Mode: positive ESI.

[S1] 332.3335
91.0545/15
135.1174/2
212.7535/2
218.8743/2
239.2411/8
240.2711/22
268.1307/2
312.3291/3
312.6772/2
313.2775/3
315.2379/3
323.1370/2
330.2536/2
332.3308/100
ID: Tentatively Benzyl-dimethyl-tetradecylammonium, CCCCCCCCCCCCCC[N+](C)(C)Cc1ccccc1 or a related isomer (C23H42N, [M]+). Class: Benzene and substituted derivatives. RT = 8.3 min.
Possible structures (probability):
  0.58 Benzyl-dimethyl-tetradecylammonium, CCCCCCCCCCCCCC[N+](C)(C)Cc1ccccc1 as [M]+
  0.06 Piptamine(antibiotic), CCCCCCCCCCCCCCCN(C)Cc1ccccc1 as [M+H]+
  0.05 N-benzylhexadecan-1-amine, CCCCCCCCCCCCCCCCNCc1ccccc1 as [M+H]+
  0.31 something else
Peak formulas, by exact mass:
  332.3308: C23H42N+ (precursor)
  240.2711: C16H34N+ loss of C7H8
  135.1174: C10H15+
  91.0545: C7H7+

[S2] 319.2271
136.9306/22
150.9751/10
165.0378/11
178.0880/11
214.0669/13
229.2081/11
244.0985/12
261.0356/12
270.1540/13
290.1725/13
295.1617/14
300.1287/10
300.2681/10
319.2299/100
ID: Ion formula probably C20H31O3+. A better scan would help confirm this. Much of the strong signal is not assigned to this ion. RT = 8.4 min

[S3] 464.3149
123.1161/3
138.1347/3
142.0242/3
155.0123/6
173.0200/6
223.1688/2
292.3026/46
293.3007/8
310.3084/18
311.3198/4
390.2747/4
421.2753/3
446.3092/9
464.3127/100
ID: Tentatively the lipid LPE O-18:2 (C23H46NO6P, [M+H]+). RT = 8.0 min.
Peak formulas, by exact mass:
  464.3127: C23H47NO6P+ (precursor)
  446.3092: C23H45NO5P+ loss of H2O
  421.2753: C21H42O6P+ loss of C2H5N
  390.2747: C20H41NO4P+ loss of C3H6O2
  310.3084: C20H40NO+
  292.3026: C20H38N+
  223.1688: C14H23O2+
  173.0200: C3H10O6P+
  123.1161: C9H15+

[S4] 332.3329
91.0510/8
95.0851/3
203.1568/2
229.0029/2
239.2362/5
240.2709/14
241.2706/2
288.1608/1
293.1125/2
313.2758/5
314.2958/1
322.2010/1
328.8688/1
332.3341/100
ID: Tentatively Benzyl-dimethyl-tetradecylammonium, CCCCCCCCCCCCCC[N+](C)(C)Cc1ccccc1 or a related isomer (C23H42N, [M]+). RT = 8.3 min

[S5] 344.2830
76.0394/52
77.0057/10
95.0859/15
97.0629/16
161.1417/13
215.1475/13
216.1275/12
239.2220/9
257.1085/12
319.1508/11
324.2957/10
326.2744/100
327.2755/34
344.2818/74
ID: Ion formula probably C19H38NO4+. RT = 8.3 min

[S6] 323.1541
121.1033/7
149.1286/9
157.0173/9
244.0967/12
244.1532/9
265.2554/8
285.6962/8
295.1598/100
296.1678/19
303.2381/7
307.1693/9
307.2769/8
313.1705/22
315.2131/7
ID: Neutral losses: CO to 295.1598. Low-mass fragments fit 121.1033 C9H13+. Formula: undetermined. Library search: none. RT = 8.3 min

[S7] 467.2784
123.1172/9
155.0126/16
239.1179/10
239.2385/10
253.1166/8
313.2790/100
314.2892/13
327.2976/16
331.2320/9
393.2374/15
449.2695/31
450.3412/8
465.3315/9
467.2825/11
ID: Ion formula probably C22H44O8P+. A better scan would help confirm this. RT = 7.9 min

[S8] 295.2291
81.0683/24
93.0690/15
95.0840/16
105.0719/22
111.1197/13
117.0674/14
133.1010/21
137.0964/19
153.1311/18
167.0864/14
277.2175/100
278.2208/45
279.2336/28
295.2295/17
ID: Ion formula probably C18H31O3+. RT = 7.9 min

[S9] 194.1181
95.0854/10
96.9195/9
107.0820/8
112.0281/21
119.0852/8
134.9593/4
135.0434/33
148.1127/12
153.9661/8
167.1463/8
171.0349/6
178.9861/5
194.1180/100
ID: Ion C11H16NO2+, likely [M+H]+ of C11H15NO2; structure open. RT = 8.1 min

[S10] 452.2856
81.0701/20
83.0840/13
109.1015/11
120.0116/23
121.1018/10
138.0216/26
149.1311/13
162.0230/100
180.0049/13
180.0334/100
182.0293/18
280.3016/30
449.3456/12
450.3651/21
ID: Tentatively CC(=O)NC(CS(=O)CC=C(C)CCC=C(C)CCC=C(C)CCC=C(C)C)C(=O)O (C25H41NO4S, [M+H]+). RT = 8.2 min.
Possible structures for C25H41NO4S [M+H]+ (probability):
  0.50 CC(=O)NC(CS(=O)CC=C(C)CCC=C(C)CCC=C(C)CCC=C(C)C)C(=O)O
  0.50 something else
Peak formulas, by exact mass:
  280.3016: C19H38N+
  182.0293: C8H8NO2S+
  180.0334: C5H10NO4S+
  162.0230: C5H8NO3S+
  138.0216: C3H8NO3S+
  121.1018: C9H13+
  120.0116: C3H6NO2S+
  109.1015: C8H13+
  81.0701: C6H9+

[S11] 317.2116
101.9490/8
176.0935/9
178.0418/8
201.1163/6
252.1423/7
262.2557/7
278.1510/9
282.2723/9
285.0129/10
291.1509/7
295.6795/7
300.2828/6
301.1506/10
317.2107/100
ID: Ion formula probably C18H30NaO3+. This ion alone may not settle the call. RT = 8.0 min

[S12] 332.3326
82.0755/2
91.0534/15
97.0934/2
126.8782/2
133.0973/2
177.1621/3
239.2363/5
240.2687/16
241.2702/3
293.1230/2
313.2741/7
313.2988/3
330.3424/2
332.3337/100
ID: Tentatively Benzyl-dimethyl-tetradecylammonium, CCCCCCCCCCCCCC[N+](C)(C)Cc1ccccc1 or a related isomer (C23H42N, [M]+). RT = 8.3 min

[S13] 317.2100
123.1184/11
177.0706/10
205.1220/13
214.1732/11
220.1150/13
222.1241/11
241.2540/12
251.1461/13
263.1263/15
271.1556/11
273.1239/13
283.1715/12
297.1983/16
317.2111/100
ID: Composition C18H30NaO3+; not identified further. This ion alone may not settle the call. RT = 8.0 min

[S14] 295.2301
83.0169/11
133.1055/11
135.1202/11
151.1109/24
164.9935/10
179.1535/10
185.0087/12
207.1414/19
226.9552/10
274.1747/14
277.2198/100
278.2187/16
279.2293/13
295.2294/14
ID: Composition C18H31O3+; not identified further. A better scan would help confirm this. RT = 8.1 min.
Peak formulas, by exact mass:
  295.2294: C18H31O3+ (precursor)
  277.2198: C18H29O2+ loss of H2O
  151.1109: C10H15O+

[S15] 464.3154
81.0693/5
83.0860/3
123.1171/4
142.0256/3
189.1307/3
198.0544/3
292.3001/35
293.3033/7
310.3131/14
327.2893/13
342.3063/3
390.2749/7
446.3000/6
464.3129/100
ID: Ion C23H47NO6P+, likely [M+H]+ of C23H46NO6P; structure open. RT = 8.0 min.
Peak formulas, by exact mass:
  464.3129: C23H47NO6P+ (precursor)
  446.3000: C23H45NO5P+ loss of H2O
  390.2749: C20H41NO4P+ loss of C3H6O2
  327.2893: C20H39O3+
  310.3131: C20H40NO+
  292.3001: C20H38N+
  142.0256: C2H9NO4P+
  123.1171: C9H15+
  83.0860: C6H11+
  81.0693: C6H9+

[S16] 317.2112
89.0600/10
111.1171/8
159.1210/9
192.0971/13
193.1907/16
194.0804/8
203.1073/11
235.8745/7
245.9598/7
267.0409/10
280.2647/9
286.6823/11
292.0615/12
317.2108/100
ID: Composition C18H30NaO3+; not identified further. This ion alone may not settle the call. RT = 8.0 min

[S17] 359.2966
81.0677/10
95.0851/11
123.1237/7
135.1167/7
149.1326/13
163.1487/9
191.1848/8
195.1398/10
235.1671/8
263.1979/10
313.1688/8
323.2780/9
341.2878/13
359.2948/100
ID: Composition C24H39O2+; not identified further. RT = 8.2 min

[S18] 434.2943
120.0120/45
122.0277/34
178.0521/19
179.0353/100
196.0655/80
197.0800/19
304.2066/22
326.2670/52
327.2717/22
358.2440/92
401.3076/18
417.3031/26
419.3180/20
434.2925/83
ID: Ion formula probably C22H44NO5S+. RT = 8.3 min.
Possible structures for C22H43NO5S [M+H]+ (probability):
  0.38 CCCCCCCCCCCCCCCC(=O)NC(CSCC(O)CO)C(=O)O
  0.10 CCCCCCCCCCCCCCCC(=O)NC(CSC(C)C(O)O)C(=O)O
  0.04 CCCCCCCCCCCCCCCC(=O)NC(CSC(CO)CO)C(=O)O
  0.48 something else
Peak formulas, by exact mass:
  434.2925: C22H44NO5S+ (precursor)
  358.2440: C19H36NO3S+ loss of C3H8O2
  326.2670: C19H36NO3+
  197.0800: C10H13O4+
  196.0655: C6H14NO4S+
  122.0277: C3H8NO2S+
  120.0120: C3H6NO2S+

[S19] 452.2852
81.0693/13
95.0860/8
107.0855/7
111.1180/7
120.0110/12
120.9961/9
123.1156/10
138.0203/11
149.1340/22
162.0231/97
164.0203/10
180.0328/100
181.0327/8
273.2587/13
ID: Tentatively CC(=O)NC(CS(=O)CC=C(C)CCC=C(C)CCC=C(C)CCC=C(C)C)C(=O)O (C25H41NO4S, [M+H]+). RT = 8.2 min.
Possible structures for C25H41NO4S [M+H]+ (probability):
  0.52 CC(=O)NC(CS(=O)CC=C(C)CCC=C(C)CCC=C(C)CCC=C(C)C)C(=O)O
  0.48 something else
Peak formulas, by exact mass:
  273.2587: C20H33+
  181.0327: C9H9O2S+
  180.0328: C5H10NO4S+
  162.0231: C5H8NO3S+
  149.1340: C11H17+
  138.0203: C6H4NO3+
  123.1156: C9H15+
  120.9961: C3H5O3S+
  120.0110: C3H6NO2S+
  111.1180: C8H15+
  107.0855: C8H11+
  95.0860: C7H11+
  81.0693: C6H9+

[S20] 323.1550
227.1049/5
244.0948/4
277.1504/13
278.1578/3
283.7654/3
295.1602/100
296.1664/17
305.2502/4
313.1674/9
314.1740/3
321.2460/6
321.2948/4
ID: Neutral losses: CO to 295.1602, CH2O2 to 277.1504. Formula: undetermined. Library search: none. RT = 8.2 min

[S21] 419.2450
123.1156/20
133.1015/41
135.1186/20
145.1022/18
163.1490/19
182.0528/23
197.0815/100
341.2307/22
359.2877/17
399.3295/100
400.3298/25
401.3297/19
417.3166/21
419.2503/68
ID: Low-mass fragments fit 145.1022 C11H13+, 135.1186 C10H15+. Formula: undetermined. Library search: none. RT = 8.1 min

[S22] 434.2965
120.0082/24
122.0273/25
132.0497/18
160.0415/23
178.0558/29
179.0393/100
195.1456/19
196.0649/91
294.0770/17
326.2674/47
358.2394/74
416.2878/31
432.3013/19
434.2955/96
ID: Ion C22H44NO5S+, likely [M+H]+ of C22H43NO5S; structure open. Class: Carboxylic acids and derivatives. RT = 8.3 min.
Possible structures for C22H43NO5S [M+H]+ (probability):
  0.38 CCCCCCCCCCCCCCCC(=O)NC(CSCC(O)CO)C(=O)O
  0.07 CCCCCCCCCCCCCCCC(=O)NC(CSC(C)C(O)O)C(=O)O
  0.55 something else
Peak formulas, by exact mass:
  434.2955: C22H44NO5S+ (precursor)
  416.2878: C22H42NO4S+ loss of H2O
  358.2394: C19H36NO3S+ loss of C3H8O2
  326.2674: C19H36NO3+
  196.0649: C6H14NO4S+
  179.0393: C6H11O4S+
  178.0558: C6H12NO3S+
  132.0497: C5H10NOS+
  122.0273: C3H8NO2S+

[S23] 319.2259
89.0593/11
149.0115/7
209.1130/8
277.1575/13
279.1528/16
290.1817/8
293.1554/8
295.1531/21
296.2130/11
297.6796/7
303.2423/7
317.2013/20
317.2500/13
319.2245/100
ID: Ion formula probably C20H31O3+. A better scan would help confirm this. RT = 8.3 min

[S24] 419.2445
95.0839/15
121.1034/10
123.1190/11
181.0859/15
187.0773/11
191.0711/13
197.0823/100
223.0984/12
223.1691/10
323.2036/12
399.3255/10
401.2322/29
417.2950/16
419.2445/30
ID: Ion formula probably C24H35O6+. RT = 8.1 min.
Possible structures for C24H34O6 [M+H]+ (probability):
  0.21 CJ-13, COc1cc(OC)c2c(c1)C(CCCCCCC1CCC3(CCC(C)O3)O1)OC2=O
  0.79 something else
Peak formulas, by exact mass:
  419.2445: C24H35O6+ (precursor)
  401.2322: C24H33O5+ loss of H2O
  323.2036: C22H27O2+ loss of C2H8O4
  223.1691: C14H23O2+
  223.0984: C12H15O4+
  197.0823: C10H13O4+
  191.0711: C11H11O3+
  187.0773: C12H11O2+
  181.0859: C10H13O3+
  123.1190: C9H15+

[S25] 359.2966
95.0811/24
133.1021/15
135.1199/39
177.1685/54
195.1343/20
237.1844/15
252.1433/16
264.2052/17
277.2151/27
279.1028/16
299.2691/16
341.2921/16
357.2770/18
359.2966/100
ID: Ion formula probably C24H39O2+. Much of the strong signal is not assigned to this ion. RT = 8.2 min

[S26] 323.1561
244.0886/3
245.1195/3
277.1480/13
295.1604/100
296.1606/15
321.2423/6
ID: Neutral losses: CO to 295.1604. Candidate ion formulas, none certain: C17H24ClN2O2+ (58% of fragment height). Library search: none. RT = 8.2 min

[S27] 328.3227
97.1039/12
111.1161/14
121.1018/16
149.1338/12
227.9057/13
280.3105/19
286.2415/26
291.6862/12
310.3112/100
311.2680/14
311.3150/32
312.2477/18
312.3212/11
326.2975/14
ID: Composition C20H42NO2+; not identified further. RT = 8.0 min

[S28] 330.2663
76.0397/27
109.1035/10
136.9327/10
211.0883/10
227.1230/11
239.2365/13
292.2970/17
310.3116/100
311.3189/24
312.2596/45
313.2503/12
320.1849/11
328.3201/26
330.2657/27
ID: Composition C18H36NO4+; not identified further. A better scan would help confirm this. Much of the strong signal is not assigned to this ion. RT = 7.9 min

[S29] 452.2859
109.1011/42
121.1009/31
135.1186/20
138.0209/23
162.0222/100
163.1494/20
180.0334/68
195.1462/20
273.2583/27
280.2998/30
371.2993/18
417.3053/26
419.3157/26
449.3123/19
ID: Ion formula probably C25H42NO4S+. A better scan would help confirm this. RT = 8.3 min.
Possible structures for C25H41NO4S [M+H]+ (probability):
  0.23 CC(=O)NC(CS(=O)CC=C(C)CCC=C(C)CCC=C(C)CCC=C(C)C)C(=O)O
  0.77 something else
Peak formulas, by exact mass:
  371.2993: C25H39O2+ loss of H3NO2S
  280.2998: C19H38N+
  273.2583: C20H33+
  180.0334: C5H10NO4S+
  163.1494: C12H19+
  162.0222: C5H8NO3S+
  135.1186: C10H15+
  121.1009: C9H13+
  109.1011: C8H13+

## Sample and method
Sample origin: Mus musculus
Mass spectrometer: maXis
Sample: time: 11 months; treatment: high-fat diet; health: NASH, obese, no IgM; antibiotics: none; material: feces; extract: ethanol-water (9:1); method: reverse phase C18, ESI positive, maXis Impact HD; strain: C57Bl/6
Data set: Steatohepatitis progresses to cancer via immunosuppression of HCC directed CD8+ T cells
